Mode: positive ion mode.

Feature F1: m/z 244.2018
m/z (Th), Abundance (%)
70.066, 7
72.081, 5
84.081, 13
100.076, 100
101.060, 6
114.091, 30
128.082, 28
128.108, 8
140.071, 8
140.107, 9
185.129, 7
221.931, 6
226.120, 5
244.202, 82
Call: C12H26N3O2+; most likely C12H25N3O2 as [M+H]+. No structure assigned. Elutes at 0.4 min.
Candidates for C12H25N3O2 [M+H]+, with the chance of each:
  CCC(=O)NCCCCNCCCNC(C)=O (in silico), p=0.11
  CCC(=O)NCCCNCCCCNC(C)=O (in silico), p=0.05
  not listed, p=0.84
Peaks:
  70.066 C4H8N+ (C8H18N2O2 lost)
  72.081 C4H10N+ (C8H16N2O2 lost)
  84.081 C5H10N+ (C7H16N2O2 lost)
  100.076 C5H10NO+ (C7H16N2O lost)
  101.060 C5H9O2+ (C7H17N3 lost)
  114.091 C6H12NO+ (C6H14N2O lost)
  128.082 C5H10N3O+ (C7H16O lost)
  128.108 C7H14NO+ (C5H12N2O lost)
  140.107 C8H14NO+ (C4H12N2O lost)
  185.129 C9H17N2O2+ (C3H9N lost)
  244.202 C12H26N3O2+ precursor

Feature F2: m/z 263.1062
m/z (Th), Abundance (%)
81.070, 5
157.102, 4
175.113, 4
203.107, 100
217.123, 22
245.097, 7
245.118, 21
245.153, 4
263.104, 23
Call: Tentative composition C18H15O2+. Another ion of the same compound would help confirm this. Elutes at 3.6 min.

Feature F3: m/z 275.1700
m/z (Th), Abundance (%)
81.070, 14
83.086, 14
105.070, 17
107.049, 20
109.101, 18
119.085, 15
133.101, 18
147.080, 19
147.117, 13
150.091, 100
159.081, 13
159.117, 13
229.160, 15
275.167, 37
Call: No confident match or formula. Elutes at 3.7 min.

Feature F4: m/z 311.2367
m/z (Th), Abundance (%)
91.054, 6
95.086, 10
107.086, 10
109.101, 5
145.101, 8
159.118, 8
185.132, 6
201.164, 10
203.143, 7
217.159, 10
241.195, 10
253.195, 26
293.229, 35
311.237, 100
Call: The ion is C22H31O+. Elutes at 4.5 min.
Candidates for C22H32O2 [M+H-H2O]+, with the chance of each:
  CC(C=O)C1CCC2C3=CC=C4CC(O)CCC4(C)C3CCC21C, p=0.30
  CC#CC1(O)CCC2C3CCC4CC(=O)CCC4(C)C3CCC21C, p=0.03
  not listed, p=0.67
Peaks:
  91.054 C7H7+
  95.086 C7H11+
  107.086 C8H11+
  109.101 C8H13+
  145.101 C11H13+ (C11H18O lost)
  159.118 C12H15+ (C10H16O lost)
  185.132 C14H17+ (C8H14O lost)
  201.164 C15H21+ (C7H10O lost)
  203.143 C14H19O+ (C8H12 lost)
  217.159 C15H21O+ (C7H10 lost)
  241.195 C18H25+ (C4H6O lost)
  253.195 C19H25+ (C3H6O lost)
  311.237 C22H31O+ precursor

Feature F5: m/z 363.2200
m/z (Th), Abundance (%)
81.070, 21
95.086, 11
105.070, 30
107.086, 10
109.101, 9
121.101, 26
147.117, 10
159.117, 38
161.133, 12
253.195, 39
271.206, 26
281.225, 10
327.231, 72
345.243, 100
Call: By mass alone: 161.133 C12H17+, 159.117 C12H15+, 147.117 C11H15+, 121.101 C9H13+, 109.101 C8H13+, 107.086 C8H11+, 105.070 C8H9+, 95.086 C7H11+, 81.070 C6H9+. Elutes at 4.6 min.

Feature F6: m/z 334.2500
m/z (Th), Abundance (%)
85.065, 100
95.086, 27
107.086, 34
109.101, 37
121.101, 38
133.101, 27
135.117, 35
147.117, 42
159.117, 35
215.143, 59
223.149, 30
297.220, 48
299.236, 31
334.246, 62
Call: Tentative formulas, best first: C17H37NO3P+ (91% of fragment height). The first would be C17H36NO3P as [M+H]+. Under C17H37NO3P+: peaks explained: 159.117 C12H15+, 147.117 C11H15+, 135.117 C10H15+, 133.101 C10H13+, 121.101 C9H13+, 109.101 C8H13+, 107.086 C8H11+, 95.086 C7H11+. Elutes at 4.9 min.

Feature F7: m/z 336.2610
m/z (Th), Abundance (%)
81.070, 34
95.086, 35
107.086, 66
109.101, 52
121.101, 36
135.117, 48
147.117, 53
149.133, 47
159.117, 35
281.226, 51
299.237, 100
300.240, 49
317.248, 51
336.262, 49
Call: Tentative composition C21H35O3+. What was isolated is the M+1 isotope of that ion. Elutes at 4.9 min.

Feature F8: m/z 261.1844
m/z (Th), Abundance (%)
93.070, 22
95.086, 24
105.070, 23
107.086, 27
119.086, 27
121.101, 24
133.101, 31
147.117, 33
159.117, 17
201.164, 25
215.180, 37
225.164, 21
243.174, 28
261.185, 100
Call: The ion is C17H25O2+. A better scan would help confirm this. Elutes at 5.1 min.
Peaks:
  93.070 C7H9+ (C10H16O2 lost)
  95.086 C7H11+ (C10H14O2 lost)
  105.070 C8H9+ (C9H16O2 lost)
  107.086 C8H11+ (C9H14O2 lost)
  119.086 C9H11+ (C8H14O2 lost)
  121.101 C9H13+ (C8H12O2 lost)
  133.101 C10H13+ (C7H12O2 lost)
  147.117 C11H15+ (C6H10O2 lost)
  159.117 C12H15+ (C5H10O2 lost)
  201.164 C15H21+ (C2H4O2 lost)
  215.180 C16H23+ (CH2O2 lost)
  225.164 C17H21+ (2 H2O lost)
  243.174 C17H23O+ (H2O lost)
  261.185 C17H25O2+ precursor

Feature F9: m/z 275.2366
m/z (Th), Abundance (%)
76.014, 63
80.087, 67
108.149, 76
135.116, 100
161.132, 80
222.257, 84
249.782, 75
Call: Tentative composition C19H31O+. Elutes at 5.9 min.

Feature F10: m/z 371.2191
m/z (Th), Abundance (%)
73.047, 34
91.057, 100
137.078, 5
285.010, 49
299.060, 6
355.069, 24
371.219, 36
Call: Likely siloxane background ion. Elutes at 8.3 min.

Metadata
Sample origin: Rattus norvegicus
Mass spectrometer: Q Exactive
Preparation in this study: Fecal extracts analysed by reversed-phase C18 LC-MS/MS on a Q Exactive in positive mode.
Setting: normal light-dark cycle
Treatment: control diet
Material: feces
Project: ONR Primary - Rat - fecal
